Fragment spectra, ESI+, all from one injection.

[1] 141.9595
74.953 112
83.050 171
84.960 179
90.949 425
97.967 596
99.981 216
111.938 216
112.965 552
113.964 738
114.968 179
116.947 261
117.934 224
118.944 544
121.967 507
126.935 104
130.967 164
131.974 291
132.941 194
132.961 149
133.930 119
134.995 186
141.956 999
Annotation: Reads as inorganic or metal-containing ion. A better scan would help confirm this. Confidence 0.71. RT 887 s.

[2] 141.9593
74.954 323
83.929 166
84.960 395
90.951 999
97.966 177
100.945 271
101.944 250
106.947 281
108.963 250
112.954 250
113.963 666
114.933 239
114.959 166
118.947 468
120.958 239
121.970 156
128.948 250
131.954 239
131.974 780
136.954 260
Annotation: Reads as inorganic or metal-containing ion. A better scan would help confirm this. Confidence 0.74. RT 888 s.

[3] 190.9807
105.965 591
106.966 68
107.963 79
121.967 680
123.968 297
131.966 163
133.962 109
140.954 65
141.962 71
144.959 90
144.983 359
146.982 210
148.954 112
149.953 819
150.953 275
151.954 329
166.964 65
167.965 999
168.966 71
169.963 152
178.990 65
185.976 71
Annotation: Reads as inorganic or metal-containing ion. Confidence 0.80. RT 886 s.

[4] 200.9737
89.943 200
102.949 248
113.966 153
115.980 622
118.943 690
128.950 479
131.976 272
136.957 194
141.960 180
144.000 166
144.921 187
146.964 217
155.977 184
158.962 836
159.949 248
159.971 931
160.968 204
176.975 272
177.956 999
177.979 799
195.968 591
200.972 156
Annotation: Reads as inorganic or metal-containing ion. Confidence 0.80. RT 891 s.

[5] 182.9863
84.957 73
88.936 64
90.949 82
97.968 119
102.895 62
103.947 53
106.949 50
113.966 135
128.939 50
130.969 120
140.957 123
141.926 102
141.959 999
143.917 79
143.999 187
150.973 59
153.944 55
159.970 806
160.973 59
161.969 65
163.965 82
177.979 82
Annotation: Reads as inorganic or metal-containing ion. A better scan would help confirm this. Confidence 0.78. RT 886 s.

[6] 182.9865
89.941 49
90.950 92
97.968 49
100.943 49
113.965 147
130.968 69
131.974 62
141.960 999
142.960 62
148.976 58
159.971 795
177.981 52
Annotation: Reads as inorganic or metal-containing ion. Confidence 0.80. RT 895 s.

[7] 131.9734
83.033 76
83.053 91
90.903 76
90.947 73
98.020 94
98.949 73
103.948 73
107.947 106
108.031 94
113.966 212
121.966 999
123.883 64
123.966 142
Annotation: Reads as inorganic or metal-containing ion. Confidence 0.80. RT 893 s.

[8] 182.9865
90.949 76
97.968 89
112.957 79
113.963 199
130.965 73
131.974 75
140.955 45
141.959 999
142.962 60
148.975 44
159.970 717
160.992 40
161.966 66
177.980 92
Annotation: Reads as inorganic or metal-containing ion. Confidence 0.80. RT 897 s.

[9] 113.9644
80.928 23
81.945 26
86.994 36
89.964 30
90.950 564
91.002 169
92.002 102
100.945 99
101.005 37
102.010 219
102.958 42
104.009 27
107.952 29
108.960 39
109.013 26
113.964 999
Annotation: Reads as inorganic or metal-containing ion. A better scan would help confirm this. Confidence 0.77. RT 887 s.

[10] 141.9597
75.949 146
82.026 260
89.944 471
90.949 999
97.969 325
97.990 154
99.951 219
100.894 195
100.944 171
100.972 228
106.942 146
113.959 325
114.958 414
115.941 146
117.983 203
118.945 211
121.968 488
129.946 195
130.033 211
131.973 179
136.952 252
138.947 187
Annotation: Reads as inorganic or metal-containing ion. A better scan would help confirm this. Confidence 0.68. RT 885 s.

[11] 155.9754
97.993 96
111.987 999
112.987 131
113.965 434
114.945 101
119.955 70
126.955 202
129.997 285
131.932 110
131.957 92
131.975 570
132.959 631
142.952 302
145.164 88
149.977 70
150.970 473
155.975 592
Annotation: Reads as inorganic or metal-containing ion. Confidence 0.80. RT 890 s.

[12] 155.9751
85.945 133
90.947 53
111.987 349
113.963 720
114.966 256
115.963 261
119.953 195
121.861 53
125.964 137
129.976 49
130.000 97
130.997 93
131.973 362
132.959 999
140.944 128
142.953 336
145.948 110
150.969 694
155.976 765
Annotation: Reads as inorganic or metal-containing ion. Confidence 0.80. RT 892 s.

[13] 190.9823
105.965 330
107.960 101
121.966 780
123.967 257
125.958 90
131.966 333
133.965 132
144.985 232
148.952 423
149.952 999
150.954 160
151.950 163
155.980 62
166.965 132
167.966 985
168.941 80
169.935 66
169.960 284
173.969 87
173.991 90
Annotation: Reads as inorganic or metal-containing ion. Confidence 0.80. RT 889 s.

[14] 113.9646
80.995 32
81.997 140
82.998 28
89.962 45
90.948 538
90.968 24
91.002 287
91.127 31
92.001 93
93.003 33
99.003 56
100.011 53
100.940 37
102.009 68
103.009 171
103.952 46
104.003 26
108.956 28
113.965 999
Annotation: Reads as inorganic or metal-containing ion. A better scan would help confirm this. Confidence 0.75. RT 886 s.

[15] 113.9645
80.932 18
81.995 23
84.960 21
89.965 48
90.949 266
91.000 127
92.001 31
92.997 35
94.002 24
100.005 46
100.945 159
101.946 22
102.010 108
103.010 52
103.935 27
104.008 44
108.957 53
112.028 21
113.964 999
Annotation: Reads as inorganic or metal-containing ion. A better scan would help confirm this. Confidence 0.78. RT 888 s.

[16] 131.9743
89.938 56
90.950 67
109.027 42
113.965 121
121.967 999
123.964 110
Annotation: Likely iron adduct ion: FeC2H6NO2+. Confidence 0.97. RT 896 s.

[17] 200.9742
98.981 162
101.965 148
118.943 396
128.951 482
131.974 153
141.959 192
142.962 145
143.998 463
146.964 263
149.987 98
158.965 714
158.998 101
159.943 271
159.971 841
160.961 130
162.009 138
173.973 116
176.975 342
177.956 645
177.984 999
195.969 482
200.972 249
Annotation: Reads as inorganic or metal-containing ion. Confidence 0.80. RT 889 s.

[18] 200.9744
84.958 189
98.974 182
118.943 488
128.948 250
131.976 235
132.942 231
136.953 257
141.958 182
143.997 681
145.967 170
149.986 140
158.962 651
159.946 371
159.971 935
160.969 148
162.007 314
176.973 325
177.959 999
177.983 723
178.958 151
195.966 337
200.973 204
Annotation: Reads as inorganic or metal-containing ion. Confidence 0.80. RT 889 s.

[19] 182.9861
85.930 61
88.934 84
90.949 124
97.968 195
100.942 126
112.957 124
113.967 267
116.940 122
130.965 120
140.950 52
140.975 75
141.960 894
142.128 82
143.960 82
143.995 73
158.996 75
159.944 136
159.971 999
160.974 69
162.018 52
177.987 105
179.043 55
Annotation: Reads as inorganic or metal-containing ion. A better scan would help confirm this. Confidence 0.78. RT 891 s.

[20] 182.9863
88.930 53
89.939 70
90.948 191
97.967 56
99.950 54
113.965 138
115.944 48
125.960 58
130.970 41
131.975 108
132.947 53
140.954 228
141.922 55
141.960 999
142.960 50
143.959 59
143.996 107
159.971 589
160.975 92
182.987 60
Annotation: Reads as inorganic or metal-containing ion. A better scan would help confirm this. Confidence 0.76. RT 887 s.

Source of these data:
Organism or sample type: Citrus sinensis
Instrument: maXis 4G
Study design: Leaf metabolomics of Valencia orange and Citron plants in relation to huanglongbing (HLB, citrus greening) infection. Healthy, symptomatic and asymptomatic infected leaves are compared in ethanol extracts.
Extract: ethanol
Material: leaf
Strain: Valencia orange
Title: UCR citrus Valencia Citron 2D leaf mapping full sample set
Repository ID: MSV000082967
